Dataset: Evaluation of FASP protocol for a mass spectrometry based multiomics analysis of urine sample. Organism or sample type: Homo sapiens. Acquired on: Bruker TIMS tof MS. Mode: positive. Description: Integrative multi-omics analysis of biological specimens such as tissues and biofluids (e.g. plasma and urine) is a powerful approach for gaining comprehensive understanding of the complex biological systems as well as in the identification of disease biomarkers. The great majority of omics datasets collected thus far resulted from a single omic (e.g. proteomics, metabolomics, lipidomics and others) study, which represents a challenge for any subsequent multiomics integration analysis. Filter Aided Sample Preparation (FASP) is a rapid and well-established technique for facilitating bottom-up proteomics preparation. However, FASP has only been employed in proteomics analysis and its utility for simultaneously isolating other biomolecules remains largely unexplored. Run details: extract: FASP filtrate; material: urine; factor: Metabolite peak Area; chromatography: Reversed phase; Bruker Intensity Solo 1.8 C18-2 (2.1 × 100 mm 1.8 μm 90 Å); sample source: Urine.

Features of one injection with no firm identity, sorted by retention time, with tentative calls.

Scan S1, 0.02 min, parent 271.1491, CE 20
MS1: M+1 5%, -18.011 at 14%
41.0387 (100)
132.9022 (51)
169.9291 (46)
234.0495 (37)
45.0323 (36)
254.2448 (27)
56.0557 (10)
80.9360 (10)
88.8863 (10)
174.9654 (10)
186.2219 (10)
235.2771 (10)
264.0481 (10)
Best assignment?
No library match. No confident formula. Small ions: 45.0323 C2H5O+, 41.0387 C3H5+.

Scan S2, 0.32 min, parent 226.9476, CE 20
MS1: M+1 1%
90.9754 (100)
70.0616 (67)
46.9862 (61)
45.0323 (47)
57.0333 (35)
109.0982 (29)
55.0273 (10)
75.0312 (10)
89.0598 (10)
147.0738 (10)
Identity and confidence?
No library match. No confident formula.

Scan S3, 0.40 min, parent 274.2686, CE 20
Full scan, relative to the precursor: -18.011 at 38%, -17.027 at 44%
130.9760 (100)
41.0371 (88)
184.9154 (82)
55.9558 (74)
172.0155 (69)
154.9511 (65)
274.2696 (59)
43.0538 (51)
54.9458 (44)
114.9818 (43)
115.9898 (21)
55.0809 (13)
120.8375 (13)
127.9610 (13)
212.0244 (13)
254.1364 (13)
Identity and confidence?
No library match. No confident formula. Small ions: 43.0538 C3H7+, 41.0371 C3H5+.

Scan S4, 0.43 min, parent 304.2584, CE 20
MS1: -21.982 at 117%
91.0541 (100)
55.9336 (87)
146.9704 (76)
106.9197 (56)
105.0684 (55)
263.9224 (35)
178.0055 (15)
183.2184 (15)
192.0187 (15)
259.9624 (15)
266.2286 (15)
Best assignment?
Ion formula C18H35NNaO+; adduct and structure open. Another ion of the same compound would help confirm this. Some main peaks are unassigned, so the spectrum may be mixed.

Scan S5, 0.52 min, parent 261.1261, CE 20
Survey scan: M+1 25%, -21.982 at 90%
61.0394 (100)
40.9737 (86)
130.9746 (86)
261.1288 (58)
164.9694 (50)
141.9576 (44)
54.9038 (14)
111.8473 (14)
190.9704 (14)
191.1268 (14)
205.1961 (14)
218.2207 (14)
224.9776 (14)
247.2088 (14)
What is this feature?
Ion formula probably C10H22NaO6+. Another ion of the same compound would help confirm this. Some main peaks are unassigned, so the spectrum may be mixed.

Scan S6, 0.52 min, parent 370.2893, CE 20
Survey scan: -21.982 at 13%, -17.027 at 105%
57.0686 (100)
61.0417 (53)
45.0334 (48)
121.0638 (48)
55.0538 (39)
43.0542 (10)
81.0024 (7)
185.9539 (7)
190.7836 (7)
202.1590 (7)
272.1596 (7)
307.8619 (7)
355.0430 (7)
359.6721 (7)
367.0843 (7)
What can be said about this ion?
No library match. No confident formula. Small ions: 57.0686 C4H9+, 55.0538 C4H7+, 45.0334 C2H5O+, 43.0542 C3H7+.

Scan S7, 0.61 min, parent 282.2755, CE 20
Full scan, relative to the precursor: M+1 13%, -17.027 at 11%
45.0326 (100) (C2H5O+)
45.0398 (34)
69.0334 (31) (C4H5O+)
69.0690 (26) (C5H9+)
55.0168 (23) (C3H3O+)
131.0751 (22)
45.0490 (21)
67.0555 (19) (C5H7+)
41.0380 (19) (C3H5+)
128.1049 (12) (C7H14NO+)
85.0363 (5)
115.1559 (5)
189.8534 (5)
234.9686 (5)
Best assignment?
Ion formula probably C18H36NO+. A better scan would help confirm this. (p = 0.83)

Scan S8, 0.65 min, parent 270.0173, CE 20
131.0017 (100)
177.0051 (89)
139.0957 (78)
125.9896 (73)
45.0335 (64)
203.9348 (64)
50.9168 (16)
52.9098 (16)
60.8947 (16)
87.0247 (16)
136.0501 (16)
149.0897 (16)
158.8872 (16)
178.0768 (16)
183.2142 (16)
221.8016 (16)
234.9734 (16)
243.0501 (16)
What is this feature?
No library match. No confident formula. Small ions: 45.0335 C2H5O+.

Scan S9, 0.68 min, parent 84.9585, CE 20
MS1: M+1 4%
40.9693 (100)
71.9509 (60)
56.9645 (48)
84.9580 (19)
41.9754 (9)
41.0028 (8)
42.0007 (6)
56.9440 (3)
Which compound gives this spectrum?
Likely inorganic or metal-containing ion. (p = 0.80)

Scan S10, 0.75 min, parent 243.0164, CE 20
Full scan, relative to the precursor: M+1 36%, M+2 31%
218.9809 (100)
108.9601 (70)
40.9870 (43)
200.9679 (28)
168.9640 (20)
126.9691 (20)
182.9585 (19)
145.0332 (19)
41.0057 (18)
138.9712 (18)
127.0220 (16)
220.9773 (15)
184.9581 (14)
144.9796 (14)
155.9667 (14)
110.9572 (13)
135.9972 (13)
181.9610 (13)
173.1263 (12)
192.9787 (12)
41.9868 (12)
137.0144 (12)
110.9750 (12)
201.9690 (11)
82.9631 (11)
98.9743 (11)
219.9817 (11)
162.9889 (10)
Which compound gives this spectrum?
Likely inorganic or metal-containing ion. (p = 0.65)

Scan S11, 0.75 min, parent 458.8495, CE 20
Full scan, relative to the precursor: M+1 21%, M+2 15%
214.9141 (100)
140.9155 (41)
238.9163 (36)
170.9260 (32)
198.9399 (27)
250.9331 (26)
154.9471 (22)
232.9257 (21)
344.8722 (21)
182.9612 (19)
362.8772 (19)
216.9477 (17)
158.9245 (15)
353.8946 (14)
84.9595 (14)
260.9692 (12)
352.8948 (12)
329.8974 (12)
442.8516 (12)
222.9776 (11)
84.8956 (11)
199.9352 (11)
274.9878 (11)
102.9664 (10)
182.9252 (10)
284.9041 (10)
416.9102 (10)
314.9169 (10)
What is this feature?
Likely inorganic or metal-containing ion. (p = 0.65)

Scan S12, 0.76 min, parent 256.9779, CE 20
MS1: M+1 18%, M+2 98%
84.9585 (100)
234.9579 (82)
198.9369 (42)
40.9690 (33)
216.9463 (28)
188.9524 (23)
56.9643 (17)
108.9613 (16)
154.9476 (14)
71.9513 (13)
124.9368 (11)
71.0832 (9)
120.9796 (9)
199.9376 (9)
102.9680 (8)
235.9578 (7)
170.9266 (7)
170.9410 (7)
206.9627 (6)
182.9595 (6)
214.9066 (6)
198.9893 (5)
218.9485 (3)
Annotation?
Likely inorganic or metal-containing ion. (p = 0.80)

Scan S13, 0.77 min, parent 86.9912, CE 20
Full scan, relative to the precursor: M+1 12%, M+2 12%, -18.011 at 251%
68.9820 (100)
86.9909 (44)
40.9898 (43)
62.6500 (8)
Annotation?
Likely inorganic or metal-containing ion. A better scan would help confirm this. (p = 0.78)

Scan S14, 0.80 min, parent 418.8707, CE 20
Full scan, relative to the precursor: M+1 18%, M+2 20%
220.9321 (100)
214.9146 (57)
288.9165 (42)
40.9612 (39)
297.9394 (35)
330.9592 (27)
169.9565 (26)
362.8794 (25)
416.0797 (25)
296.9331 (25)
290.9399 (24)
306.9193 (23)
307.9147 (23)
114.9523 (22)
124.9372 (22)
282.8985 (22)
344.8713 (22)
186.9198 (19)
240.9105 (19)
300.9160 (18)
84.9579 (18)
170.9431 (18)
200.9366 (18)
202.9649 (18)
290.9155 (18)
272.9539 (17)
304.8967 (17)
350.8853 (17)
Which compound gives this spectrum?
Likely inorganic or metal-containing ion. (p = 0.65)

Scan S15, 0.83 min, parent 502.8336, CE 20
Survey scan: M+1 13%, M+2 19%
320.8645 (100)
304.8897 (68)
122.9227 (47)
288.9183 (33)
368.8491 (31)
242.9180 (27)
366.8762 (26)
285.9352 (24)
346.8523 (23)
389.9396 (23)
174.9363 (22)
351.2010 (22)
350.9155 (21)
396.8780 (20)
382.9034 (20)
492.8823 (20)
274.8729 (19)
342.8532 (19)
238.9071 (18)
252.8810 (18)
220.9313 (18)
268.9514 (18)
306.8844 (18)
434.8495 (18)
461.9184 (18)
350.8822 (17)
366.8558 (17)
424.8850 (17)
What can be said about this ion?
Likely inorganic or metal-containing ion. (p = 0.65)

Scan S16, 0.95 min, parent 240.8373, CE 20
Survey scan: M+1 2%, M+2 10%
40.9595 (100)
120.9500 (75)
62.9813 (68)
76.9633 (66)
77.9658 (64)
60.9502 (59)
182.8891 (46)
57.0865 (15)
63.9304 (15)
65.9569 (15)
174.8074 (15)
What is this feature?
Likely inorganic or metal-containing ion. (p = 0.65)

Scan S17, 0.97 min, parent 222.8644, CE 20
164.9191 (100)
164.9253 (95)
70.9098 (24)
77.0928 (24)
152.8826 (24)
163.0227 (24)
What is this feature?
Likely inorganic or metal-containing ion. (p = 0.65)

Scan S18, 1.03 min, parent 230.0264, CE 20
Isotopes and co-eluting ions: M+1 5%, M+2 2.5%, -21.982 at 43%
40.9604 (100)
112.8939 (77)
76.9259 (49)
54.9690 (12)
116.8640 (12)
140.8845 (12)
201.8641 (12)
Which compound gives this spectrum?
Likely inorganic or metal-containing ion. (p = 0.65)

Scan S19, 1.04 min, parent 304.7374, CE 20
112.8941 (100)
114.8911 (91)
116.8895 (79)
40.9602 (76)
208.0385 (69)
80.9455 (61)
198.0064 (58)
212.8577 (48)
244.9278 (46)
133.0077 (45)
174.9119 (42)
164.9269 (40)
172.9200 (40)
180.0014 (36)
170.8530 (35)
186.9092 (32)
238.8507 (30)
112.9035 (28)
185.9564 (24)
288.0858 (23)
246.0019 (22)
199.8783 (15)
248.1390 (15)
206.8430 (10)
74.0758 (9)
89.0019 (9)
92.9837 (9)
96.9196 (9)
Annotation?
Likely inorganic or metal-containing ion. (p = 0.65)
